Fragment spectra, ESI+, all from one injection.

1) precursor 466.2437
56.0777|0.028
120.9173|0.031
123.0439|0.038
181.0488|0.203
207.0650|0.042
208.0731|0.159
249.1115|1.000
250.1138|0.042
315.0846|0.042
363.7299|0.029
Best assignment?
Best ion formula, uncertain: C24H36NO8+. Estimated probability 0.58. Retention time: 518 s.
Peaks: m/z 181.0488 C9H9O4+; m/z 207.0650 C11H11O4+; m/z 208.0731 C11H12O4+•; m/z 249.1115 C14H17O4+

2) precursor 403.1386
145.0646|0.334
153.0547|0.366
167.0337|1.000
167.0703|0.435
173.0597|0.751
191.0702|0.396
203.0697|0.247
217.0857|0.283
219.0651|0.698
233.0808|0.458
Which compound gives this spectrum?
Ion C21H23O8+, likely [M+H]+ of C21H22O8; structure open. Estimated probability 0.74. Retention time: 533 s.
Ranked candidates for C21H22O8 [M+H]+: COc1cc(C2OCC3C(c4cc(OC)c5c(c4)OCO5)OCC23)cc(O)c1O 0.15; Graminone B, COc1cc(O)cc(C2OCC3C(c4cc(O)c(OC)c(OC)c4)OC(=O)C23)c1 0.08; other 0.77
Peaks: m/z 145.0646 C10H9O+; m/z 153.0547 C8H9O3+; m/z 167.0337 C8H7O4+; m/z 167.0703 C9H11O3+; m/z 173.0597 C11H9O2+; m/z 191.0702 C11H11O3+; m/z 203.0697 C12H11O3+; m/z 217.0857 C13H13O3+ (C8H10O5 lost); m/z 219.0651 C12H11O4+ (C9H12O4 lost); m/z 233.0808 C13H13O4+ (C8H10O4 lost)

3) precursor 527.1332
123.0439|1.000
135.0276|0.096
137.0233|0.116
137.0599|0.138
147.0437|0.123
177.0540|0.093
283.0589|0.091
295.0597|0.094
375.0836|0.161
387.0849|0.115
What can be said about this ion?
Best ion formula, uncertain: C30H23O9+. Likely class: Flavonoids. Estimated probability 0.54. Retention time: 535 s.
Peaks: m/z 123.0439 C7H7O2+; m/z 137.0233 C7H5O3+; m/z 137.0599 C8H9O2+; m/z 147.0437 C9H7O2+; m/z 177.0540 C10H9O3+; m/z 283.0589 C16H11O5+; m/z 295.0597 C17H11O5+; m/z 387.0849 C23H15O6+ (C7H8O3 lost)

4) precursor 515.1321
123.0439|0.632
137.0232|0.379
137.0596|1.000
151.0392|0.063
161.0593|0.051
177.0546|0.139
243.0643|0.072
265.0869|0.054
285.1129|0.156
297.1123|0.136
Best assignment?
Best ion formula, uncertain: C29H23O9+. This ion alone may not settle the call. Estimated probability 0.71. Retention time: 547 s.
Peaks: m/z 123.0439 C7H7O2+; m/z 137.0232 C7H5O3+; m/z 137.0596 C8H9O2+; m/z 151.0392 C8H7O3+; m/z 161.0593 C10H9O2+; m/z 177.0546 C10H9O3+; m/z 243.0643 C14H11O4+; m/z 265.0869 C17H13O3+; m/z 285.1129 C17H17O4+; m/z 297.1123 C18H17O4+

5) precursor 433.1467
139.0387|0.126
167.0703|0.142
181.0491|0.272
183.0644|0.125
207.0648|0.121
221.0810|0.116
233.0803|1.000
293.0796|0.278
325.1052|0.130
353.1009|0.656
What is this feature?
Ranked ion formulas (unconfirmed): C20H26NaO9+, score 0.23. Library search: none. Retention time: 550 s.

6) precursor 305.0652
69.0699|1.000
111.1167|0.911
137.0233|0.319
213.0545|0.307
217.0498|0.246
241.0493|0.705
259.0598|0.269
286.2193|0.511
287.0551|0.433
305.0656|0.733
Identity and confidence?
The ion is C15H13O7+. Retention time: 551 s.

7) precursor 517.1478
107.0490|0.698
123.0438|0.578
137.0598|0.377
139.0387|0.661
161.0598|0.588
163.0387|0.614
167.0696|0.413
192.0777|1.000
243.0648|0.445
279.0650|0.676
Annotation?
Ranked ion formulas (unconfirmed): C29H25O9+, score 0.40. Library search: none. Retention time: 558 s.

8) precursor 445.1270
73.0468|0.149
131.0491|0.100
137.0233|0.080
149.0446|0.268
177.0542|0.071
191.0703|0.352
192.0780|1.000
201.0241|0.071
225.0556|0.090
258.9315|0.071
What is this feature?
Best ion formula, uncertain: C26H21O7+. This ion alone may not settle the call. Estimated probability 0.85. Retention time: 561 s.
Peaks: m/z 131.0491 C9H7O+; m/z 137.0233 C7H5O3+; m/z 149.0446 C5H9O5+; m/z 177.0542 C10H9O3+; m/z 191.0703 C11H11O3+; m/z 192.0780 C11H12O3+•; m/z 225.0556 C14H9O3+

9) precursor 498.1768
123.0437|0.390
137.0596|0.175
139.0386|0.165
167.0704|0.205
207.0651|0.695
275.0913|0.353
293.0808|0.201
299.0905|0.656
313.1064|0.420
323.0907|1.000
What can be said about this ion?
Best ion formula, uncertain: C26H28NO9+. Estimated probability 0.59. Retention time: 564 s.
Peaks: m/z 123.0437 C7H7O2+; m/z 137.0596 C8H9O2+; m/z 139.0386 C7H7O3+; m/z 167.0704 C9H11O3+; m/z 207.0651 C11H11O4+; m/z 275.0913 C15H15O5+; m/z 293.0808 C18H13O4+; m/z 299.0905 C17H15O5+ (C9H13NO4 lost); m/z 313.1064 C18H17O5+ (C8H11NO4 lost); m/z 323.0907 C19H15O5+ (C7H13NO4 lost)

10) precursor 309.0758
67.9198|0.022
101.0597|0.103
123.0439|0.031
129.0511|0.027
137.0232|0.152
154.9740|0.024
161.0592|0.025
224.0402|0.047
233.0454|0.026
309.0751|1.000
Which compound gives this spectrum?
Best ion formula, uncertain: C18H13O5+. Retention time: 564 s.

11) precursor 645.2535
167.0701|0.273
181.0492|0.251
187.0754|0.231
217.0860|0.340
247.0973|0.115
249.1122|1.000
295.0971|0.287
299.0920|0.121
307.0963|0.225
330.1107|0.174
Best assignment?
Ion C33H41O13+, likely [M+H]+ of C33H40O13; structure open. Likely class: Furanoid lignans. Estimated probability 0.84. Retention time: 565 s.
Peaks: m/z 167.0701 C9H11O3+; m/z 181.0492 C9H9O4+; m/z 187.0754 C12H11O2+; m/z 217.0860 C13H13O3+; m/z 247.0973 C14H15O4+; m/z 249.1122 C14H17O4+; m/z 295.0971 C18H15O4+; m/z 299.0920 C17H15O5+; m/z 307.0963 C19H15O4+; m/z 330.1107 C18H18O6+•

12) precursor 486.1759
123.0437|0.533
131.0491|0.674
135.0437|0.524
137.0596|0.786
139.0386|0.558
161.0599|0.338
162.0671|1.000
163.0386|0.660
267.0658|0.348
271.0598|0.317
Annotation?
Best ion formula, uncertain: C25H28NO9+. Estimated probability 0.81. Retention time: 567 s.
Peaks: m/z 123.0437 C7H7O2+; m/z 131.0491 C9H7O+; m/z 135.0437 C8H7O2+; m/z 137.0596 C8H9O2+; m/z 139.0386 C7H7O3+; m/z 161.0599 C10H9O2+; m/z 162.0671 C10H10O2+•; m/z 163.0386 C9H7O3+; m/z 267.0658 C16H11O4+; m/z 271.0598 C15H11O5+

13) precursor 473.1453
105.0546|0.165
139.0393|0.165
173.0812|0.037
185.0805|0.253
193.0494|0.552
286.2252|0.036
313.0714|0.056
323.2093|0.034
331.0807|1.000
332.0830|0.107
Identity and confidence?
Low-mass fragments fit 139.0393 C7H7O3+, 105.0546 C4H9O3+. Ranked ion formulas (unconfirmed): C16H31N2O10P2+, score 0.17. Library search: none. Retention time: 569 s.

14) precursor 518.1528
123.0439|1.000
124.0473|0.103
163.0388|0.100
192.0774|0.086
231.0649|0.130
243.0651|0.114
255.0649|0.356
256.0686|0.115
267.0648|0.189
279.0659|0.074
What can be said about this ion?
The ion is C29H25O9+. The selected precursor is its M+1 isotope peak. Estimated probability 0.91. Retention time: 573 s.

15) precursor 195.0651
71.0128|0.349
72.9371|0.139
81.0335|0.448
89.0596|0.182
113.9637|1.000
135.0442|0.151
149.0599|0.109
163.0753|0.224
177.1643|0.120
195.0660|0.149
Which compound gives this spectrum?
Ion C10H11O4+, likely [M+H]+ of C10H10O4; structure open. Retention time: 580 s.

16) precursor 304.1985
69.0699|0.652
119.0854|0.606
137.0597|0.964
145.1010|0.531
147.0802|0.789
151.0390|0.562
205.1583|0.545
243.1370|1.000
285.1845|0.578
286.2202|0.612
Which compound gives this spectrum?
Best ion formula, uncertain: C19H27O3+. The selected precursor is its M+1 isotope peak. Estimated probability 0.76. Retention time: 586 s.

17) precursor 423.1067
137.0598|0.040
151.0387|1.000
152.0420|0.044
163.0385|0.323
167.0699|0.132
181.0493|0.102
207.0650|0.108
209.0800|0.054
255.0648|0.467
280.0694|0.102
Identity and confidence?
Best ion formula, uncertain: C23H19O8+. Estimated probability 0.61. Retention time: 587 s.
Peaks: m/z 137.0598 C8H9O2+; m/z 151.0387 C8H7O3+; m/z 163.0385 C9H7O3+; m/z 167.0699 C9H11O3+; m/z 181.0493 C9H9O4+; m/z 207.0650 C11H11O4+; m/z 209.0800 C11H13O4+; m/z 255.0648 C15H11O4+ (C8H8O4 lost)

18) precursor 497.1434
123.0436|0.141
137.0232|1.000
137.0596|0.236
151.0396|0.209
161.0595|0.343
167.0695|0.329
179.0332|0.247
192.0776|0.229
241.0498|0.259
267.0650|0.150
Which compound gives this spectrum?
Ranked ion formulas (unconfirmed): C26H25O10+, score 0.60. If C26H25O10+: peaks explained: 267.0650 C16H11O4+, 241.0498 C14H9O4+, 179.0332 C9H7O4+, 167.0695 C9H11O3+, 161.0595 C10H9O2+, 151.0396 C8H7O3+, 137.0596 C8H9O2+, 137.0232 C7H5O3+, 123.0436 C7H7O2+. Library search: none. Retention time: 590 s.

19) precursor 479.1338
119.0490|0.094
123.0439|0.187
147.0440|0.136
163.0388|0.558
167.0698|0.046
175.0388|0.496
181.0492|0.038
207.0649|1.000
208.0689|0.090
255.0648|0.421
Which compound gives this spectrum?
Ranked ion formulas (unconfirmed): C26H23O9+, score 0.50. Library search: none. Retention time: 592 s.

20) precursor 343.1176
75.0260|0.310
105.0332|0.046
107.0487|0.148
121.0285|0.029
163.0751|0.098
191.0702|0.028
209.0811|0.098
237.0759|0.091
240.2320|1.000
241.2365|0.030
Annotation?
Best ion formula, uncertain: C19H19O6+. This ion alone may not settle the call. Much of the strong signal is not assigned to this ion. Retention time: 603 s.

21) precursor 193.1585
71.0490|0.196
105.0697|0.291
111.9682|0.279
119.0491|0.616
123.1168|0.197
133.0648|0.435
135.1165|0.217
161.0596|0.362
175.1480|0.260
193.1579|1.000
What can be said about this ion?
The ion is C13H21O+. Possibly formed in the source. Estimated probability 0.99. Retention time: 608 s.
Peaks: m/z 71.0490 C4H7O+ (C9H14 lost); m/z 105.0697 C8H9+ (C5H12O lost); m/z 123.1168 C9H15+ (C4H6O lost); m/z 135.1165 C10H15+ (C3H6O lost); m/z 175.1480 C13H19+ (H2O lost); m/z 193.1579 precursor

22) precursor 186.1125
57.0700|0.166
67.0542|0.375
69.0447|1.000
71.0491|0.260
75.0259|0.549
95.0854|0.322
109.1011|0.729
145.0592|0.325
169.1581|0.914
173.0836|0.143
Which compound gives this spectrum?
Best ion formula, uncertain: C9H16NO3+. The call may need more than this one scan. Much of the strong signal is not assigned to this ion. Retention time: 612 s.

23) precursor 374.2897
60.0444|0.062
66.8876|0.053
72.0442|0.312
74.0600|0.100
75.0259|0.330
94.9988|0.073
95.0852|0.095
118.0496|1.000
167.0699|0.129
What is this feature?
Best ion formula, uncertain: C20H40NO5+. Estimated probability 0.58. Retention time: 613 s.
Peaks: m/z 60.0444 C2H6NO+; m/z 72.0442 C3H6NO+; m/z 74.0600 C3H8NO+; m/z 95.0852 C7H11+; m/z 118.0496 C4H8NO3+; m/z 167.0699 C9H11O3+

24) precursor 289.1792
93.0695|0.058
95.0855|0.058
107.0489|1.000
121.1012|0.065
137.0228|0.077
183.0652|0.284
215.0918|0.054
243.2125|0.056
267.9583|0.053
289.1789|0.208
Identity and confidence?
Best ion formula, uncertain: C18H25O3+. Estimated probability 0.78. Retention time: 623 s.
Ranked candidates for C18H24O3 [M+H]+: CC1=CC(C)C2(CO)COC(c3ccc(O)cc3)C1C2C 0.11; other 0.89
Peaks: m/z 93.0695 C7H9+ (C11H16O3 lost); m/z 95.0855 C7H11+ (C11H14O3 lost); m/z 107.0489 C7H7O+ (C11H18O2 lost); m/z 121.1012 C9H13+ (C9H12O3 lost); m/z 137.0228 C7H5O3+ (C11H20 lost); m/z 289.1789 precursor

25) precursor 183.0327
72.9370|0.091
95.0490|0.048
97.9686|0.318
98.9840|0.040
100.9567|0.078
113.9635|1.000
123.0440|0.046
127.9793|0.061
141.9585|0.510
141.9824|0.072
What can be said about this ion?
Likely inorganic or metal-containing ion. Estimated probability 0.65. Retention time: 635 s.

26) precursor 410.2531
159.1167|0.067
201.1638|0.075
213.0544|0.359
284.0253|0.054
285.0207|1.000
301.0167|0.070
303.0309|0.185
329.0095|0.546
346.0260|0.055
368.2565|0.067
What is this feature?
Low-mass fragments fit 159.1167 C12H15+. Formula: undetermined. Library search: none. Retention time: 636 s.

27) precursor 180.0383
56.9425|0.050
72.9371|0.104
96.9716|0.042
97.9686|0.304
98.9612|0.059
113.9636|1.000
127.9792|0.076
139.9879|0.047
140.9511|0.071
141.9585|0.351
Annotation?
Likely inorganic or metal-containing ion. Estimated probability 0.80. Retention time: 643 s.

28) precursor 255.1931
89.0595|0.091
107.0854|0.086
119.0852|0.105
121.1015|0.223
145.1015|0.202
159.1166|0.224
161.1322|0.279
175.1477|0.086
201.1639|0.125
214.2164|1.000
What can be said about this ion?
Low-mass fragments fit 89.0595 C4H9O2+. Formula: undetermined. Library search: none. Retention time: 644 s.

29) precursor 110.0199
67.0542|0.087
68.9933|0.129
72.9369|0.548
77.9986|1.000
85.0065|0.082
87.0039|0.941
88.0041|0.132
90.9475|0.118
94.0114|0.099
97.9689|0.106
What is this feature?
Formula: undetermined. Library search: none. Retention time: 682 s.

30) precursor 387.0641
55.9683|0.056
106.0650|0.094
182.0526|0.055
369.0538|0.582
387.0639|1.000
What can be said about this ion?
Tentatively Cc1cc(N=Nc2ccc3cc(S(=O)(=O)O)ccc3c2)cc(C(=O)O)c1O (C18H14N2O6S, [M+H]+). Estimated probability 0.52. Retention time: 842 s.
Ranked candidates for C18H14N2O6S [M+H]+: Cc1cc(N=Nc2ccc3cc(S(=O)(=O)O)ccc3c2)cc(C(=O)O)c1O 0.52; other 0.48
Peaks: m/z 106.0650 C7H8N+; m/z 369.0538 C18H13N2O5S+ (H2O lost); m/z 387.0639 precursor

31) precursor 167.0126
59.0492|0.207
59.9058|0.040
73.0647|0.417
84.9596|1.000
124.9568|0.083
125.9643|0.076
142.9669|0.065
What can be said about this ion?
Likely inorganic or metal-containing ion. Estimated probability 0.80. Retention time: 849 s.

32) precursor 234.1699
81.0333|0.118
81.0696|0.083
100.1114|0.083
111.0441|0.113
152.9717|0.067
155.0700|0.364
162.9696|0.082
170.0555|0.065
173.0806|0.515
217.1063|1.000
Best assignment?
Low-mass fragments fit 100.1114 C6H14N+. Formula: undetermined. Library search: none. Retention time: 854 s.

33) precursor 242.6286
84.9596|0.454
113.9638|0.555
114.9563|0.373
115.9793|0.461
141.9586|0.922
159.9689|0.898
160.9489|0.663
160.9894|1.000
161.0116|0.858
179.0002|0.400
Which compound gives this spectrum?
Likely inorganic or metal-containing ion. Estimated probability 0.65. Retention time: 862 s.

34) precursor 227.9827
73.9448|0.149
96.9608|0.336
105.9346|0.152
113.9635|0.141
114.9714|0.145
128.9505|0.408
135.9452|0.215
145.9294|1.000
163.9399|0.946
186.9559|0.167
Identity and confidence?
Likely inorganic or metal-containing ion. Estimated probability 0.65. Retention time: 896 s.

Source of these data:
The study covers: Aspergillaceae sp., Meruliaceae sp.
Mass spectrometer: Q Exactive Plus
Study design: Thirty wood species were naturally inoculated, wetted and held at high humidity to study microbial growth. Ethanol swab extracts of the microbial growth (SE) and methanol/water extracts of unwetted wood shavings (WS) were analysed by LC-MS/MS to relate wood chemistry to microbial growth.
Extract: 50/50 methanol/water
Material: unwetted wood shavings
Title: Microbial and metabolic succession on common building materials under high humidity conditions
Keywords: metabolomics, built environment, wood
